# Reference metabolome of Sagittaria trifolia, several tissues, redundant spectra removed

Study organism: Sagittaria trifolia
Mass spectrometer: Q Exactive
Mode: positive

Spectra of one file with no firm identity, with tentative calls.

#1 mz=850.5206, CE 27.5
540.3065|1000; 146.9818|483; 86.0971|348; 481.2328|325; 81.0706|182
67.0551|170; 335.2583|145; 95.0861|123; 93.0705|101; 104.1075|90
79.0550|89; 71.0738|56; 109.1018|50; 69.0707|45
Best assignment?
Likely formula C44H78NO11P ([M+Na]+, ion C44H78NNaO11P+). Class: Glycerophospholipids.
Fragment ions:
- 540.3065 C26H48NNaO7P+
- 481.2328 C23H39NaO7P+
- 335.2583 C21H35O3+
- 146.9818 C2H5NaO4P+
- 109.1018 C8H13+
- 104.1075 C5H14NO+
- 95.0861 C7H11+
- 93.0705 C7H9+
- 86.0971 C5H12N+
- 81.0706 C6H9+
- 79.0550 C6H7+
- 69.0707 C5H9+
- 67.0551 C5H7+

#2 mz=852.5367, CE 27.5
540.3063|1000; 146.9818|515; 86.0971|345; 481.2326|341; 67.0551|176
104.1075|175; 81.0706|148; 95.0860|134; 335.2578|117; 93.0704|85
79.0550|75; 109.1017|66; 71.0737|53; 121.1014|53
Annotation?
Small ions: 121.1014 C9H13+, 109.1017 C8H13+, 104.1075 C5H14NO+, 95.0860 C7H11+, 93.0704 C7H9+, 86.0971 C5H12N+.

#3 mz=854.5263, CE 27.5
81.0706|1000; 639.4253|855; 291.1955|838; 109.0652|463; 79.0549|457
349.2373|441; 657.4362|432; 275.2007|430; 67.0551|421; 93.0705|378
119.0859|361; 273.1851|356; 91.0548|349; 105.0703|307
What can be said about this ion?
Small ions: 119.0859 C9H11+, 109.0652 C7H9O+, 105.0703 C8H9+, 93.0705 C7H9+, 91.0548 C7H7+.
